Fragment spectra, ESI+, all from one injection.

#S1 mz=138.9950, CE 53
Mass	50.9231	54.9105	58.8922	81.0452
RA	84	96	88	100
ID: Reads as inorganic or metal-containing ion. Elutes at 15.5 min.

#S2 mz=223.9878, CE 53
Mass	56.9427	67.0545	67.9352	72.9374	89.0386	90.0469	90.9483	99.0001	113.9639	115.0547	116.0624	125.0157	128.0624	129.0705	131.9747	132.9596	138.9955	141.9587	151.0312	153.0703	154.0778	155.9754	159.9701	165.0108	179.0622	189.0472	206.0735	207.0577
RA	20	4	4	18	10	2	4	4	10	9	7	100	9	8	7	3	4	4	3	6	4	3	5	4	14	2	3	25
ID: Reads as iron adduct ion (FeC7H8N2O3+). The spectrum may be mixed. Elutes at 15.5 min.

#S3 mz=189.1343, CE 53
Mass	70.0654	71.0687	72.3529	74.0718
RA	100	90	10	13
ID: C7H17N4O2+; most likely C7H16N4O2 as [M+H]+. No structure assigned. Likely class: Carboxylic acids and derivatives. Elutes at 15.8 min.
Candidates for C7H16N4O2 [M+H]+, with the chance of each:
  Targinine, CNC(=N)NCCCC(N)C(=O)O: 38%
  N(5)-methyl-arginine, CN(CCCC(N)C(=O)O)C(=N)N: 13%
  other: 49%

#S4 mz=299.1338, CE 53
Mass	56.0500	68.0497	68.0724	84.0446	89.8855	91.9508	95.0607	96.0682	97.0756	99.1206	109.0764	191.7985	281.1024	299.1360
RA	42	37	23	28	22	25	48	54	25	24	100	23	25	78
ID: Tentative formulas, best first: C12H19N4O5+ (62% of fragment height). Elutes at 15.9 min.

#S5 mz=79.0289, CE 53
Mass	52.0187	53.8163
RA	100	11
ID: Mass differences fit HCN to 52.0187. C4H3N2+; most likely C4H2N2 as [M+H]+. No structure assigned. This scan alone may not settle the call. Elutes at 15.9 min.

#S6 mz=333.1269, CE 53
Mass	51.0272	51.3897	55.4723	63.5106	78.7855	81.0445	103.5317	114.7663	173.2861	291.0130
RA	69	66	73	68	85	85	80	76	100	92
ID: Ion formula probably C12H18N6NaO4+. This ion alone may not settle the call. Much of the strong signal is not assigned to this ion. Elutes at 16.2 min.

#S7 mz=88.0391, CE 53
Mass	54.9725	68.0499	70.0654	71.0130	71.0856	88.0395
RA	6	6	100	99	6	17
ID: Mass differences fit NH3 to 71.0130. Ion formula C3H6NO2+; adduct and structure open. The spectrum may be mixed. Elutes at 16.2 min.

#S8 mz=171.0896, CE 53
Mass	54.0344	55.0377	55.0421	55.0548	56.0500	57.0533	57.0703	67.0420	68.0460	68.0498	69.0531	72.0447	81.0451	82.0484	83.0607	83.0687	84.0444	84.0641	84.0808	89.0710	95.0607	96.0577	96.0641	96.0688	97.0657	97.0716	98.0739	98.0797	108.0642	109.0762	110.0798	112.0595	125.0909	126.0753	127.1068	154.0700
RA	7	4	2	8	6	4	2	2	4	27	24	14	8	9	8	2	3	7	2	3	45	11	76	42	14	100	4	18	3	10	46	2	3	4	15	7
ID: Not annotated. The spectrum may be mixed. Elutes at 16.7 min.

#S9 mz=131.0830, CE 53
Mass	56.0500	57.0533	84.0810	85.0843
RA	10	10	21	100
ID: Unknown. The spectrum may be mixed. Elutes at 16.9 min.

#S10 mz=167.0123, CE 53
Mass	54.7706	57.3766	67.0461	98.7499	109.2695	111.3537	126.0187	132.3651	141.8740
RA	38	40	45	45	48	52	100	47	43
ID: Reads as inorganic or metal-containing ion. This scan alone may not settle the call. Elutes at 17.3 min.

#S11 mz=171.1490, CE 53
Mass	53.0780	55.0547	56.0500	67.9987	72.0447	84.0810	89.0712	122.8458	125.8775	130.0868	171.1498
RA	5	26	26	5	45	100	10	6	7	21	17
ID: Main product ions: 89.0712 C3H9N2O+, 84.0810 C5H10N+, 72.0447 C3H6NO+, 56.0500 C3H6N+, 55.0547 C4H7+. C9H19N2O+; most likely C9H18N2O as [M+H]+. No structure assigned. Elutes at 17.3 min.
Candidates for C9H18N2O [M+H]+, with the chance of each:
  3-Cyclohexyl-1,1-dimethylurea, CN(C)C(=O)NC1CCCCC1: 23%
  other: 77%

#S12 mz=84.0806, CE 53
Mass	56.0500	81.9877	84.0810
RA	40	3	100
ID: Mass differences fit C2H4 to 56.0500. C5H10N+; most likely C5H11NO as [M+H-H2O]+. No structure assigned. This scan alone may not settle the call. The spectrum may be mixed. Elutes at 17.7 min.
Candidates, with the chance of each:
  Pentanenitrile, CCCCC#N as [M+H]+: 16%
  piperidin-4-ol, OC1CCNCC1 as [M+H-H2O]+: 3%
  other: 81%

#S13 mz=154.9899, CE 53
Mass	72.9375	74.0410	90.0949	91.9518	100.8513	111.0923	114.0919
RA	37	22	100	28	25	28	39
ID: Not annotated. Elutes at 17.7 min.

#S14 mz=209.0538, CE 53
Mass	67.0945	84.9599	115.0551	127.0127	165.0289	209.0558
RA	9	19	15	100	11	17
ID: Ion formula C12H12ClO+; adduct and structure open. The selected precursor is its M+2 isotope peak. Elutes at 18.0 min.

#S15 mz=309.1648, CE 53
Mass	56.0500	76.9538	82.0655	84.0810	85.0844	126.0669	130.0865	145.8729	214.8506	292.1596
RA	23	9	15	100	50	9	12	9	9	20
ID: Ion formula probably C12H25N2O7+. Elutes at 18.1 min.
Candidates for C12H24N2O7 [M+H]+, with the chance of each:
  NCCCCC(N)C(=O)OC1OC(CO)C(O)C(O)C1O: 7%
  fructosyl-lysine, NC(CCCCNCC(=O)C(O)C(O)C(O)CO)C(=O)O: 6%
  NC(CCCCNC1OC(CO)C(O)C(O)C1O)C(=O)O: 5%
  other: 82%

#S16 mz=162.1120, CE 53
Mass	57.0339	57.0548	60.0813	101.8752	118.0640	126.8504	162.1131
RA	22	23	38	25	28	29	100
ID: Ion formula C7H16NO3+; adduct and structure open. Elutes at 18.5 min.

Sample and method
Organism: Rattus norvegicus
Mass spectrometer: Thermo Q Exactive Orbitrap
Study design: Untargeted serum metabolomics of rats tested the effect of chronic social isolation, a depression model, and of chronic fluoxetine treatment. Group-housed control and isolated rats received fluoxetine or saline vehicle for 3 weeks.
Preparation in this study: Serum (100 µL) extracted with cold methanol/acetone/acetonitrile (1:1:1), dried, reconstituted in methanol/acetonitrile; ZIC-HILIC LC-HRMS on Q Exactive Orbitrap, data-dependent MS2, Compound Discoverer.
Sample: time: 3 weeks treatment; material: serum; treatment: vehicle (saline); health: chronic social isolation (depression model)
Dataset: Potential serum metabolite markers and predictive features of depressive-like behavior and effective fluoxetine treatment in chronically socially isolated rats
